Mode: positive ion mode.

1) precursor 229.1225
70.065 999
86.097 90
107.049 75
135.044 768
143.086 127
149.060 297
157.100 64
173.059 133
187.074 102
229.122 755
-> Precursor loses C4H8 to 173.059. Fragments with one fitting formula: 143.086 C11H11+, 107.049 C7H7O+, 86.097 C5H12N+, 70.065 C4H8N+. Possible markers: 70.065 (proline immonium). No confident formula. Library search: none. RT 3.0 min.

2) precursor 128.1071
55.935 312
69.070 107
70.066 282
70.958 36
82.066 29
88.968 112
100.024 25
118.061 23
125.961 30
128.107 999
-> Fragment formulas: 70.066 C4H8N+, 69.070 C5H9+. Tentative composition C7H14NO+. RT 2.8 min.

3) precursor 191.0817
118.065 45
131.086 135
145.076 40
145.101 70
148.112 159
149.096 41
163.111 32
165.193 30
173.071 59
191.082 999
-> Precursor loses H2O to 173.071, CH2O2 to 145.076. Tentative composition C10H11N2O2+. A better scan would help confirm this. RT 2.8 min.

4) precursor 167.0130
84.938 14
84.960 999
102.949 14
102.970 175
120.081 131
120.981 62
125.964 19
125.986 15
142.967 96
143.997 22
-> Reads as calcium adduct ion (CaC5H7N2O2+). RT 2.8 min.

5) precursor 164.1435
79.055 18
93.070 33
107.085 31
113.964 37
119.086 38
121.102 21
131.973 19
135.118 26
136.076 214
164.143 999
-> Precursor loses C2H7N to 119.086. The ion is C11H18N+. A better scan would help confirm this. RT 2.8 min.

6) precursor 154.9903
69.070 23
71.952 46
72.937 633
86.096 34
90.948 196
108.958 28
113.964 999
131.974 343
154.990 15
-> Reads as inorganic or metal-containing ion. RT 2.8 min.

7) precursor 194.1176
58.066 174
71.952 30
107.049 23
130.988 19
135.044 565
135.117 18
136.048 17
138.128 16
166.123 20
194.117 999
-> Precursor loses C3H9N to 135.044. Assigned ions: 135.044 C8H7O2+, 107.049 C7H7O+, 58.066 C3H8N+. Tentatively (4-carboxyphenyl)methyl-trimethylazanium, C[N+](C)(C)Cc1ccc(C(=O)O)cc1 (C11H16NO2, [M]+). RT 3.0 min.
Chance of each structure for C11H16NO2 [M]+: (4-carboxyphenyl)methyl-trimethylazanium, C[N+](C)(C)Cc1ccc(C(=O)O)cc1 0.56 | (3-carboxyphenyl)methyl-trimethylazanium, C[N+](C)(C)Cc1cccc(C(=O)O)c1 0.06 | other 0.38

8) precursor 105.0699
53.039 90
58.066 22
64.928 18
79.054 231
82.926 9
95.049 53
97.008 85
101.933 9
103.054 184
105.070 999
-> The ion is C8H9+. A better scan would help confirm this. RT 3.0 min.

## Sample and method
Organism: Rattus
Mass spectrometer: Q Exactive
Preparation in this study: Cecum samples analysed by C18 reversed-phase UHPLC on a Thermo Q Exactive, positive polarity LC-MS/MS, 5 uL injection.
Material: cecum
Method: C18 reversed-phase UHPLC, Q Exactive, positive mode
Dataset: SEED - Rat Cecum
Tags: SEED, CMI, rat, cecum
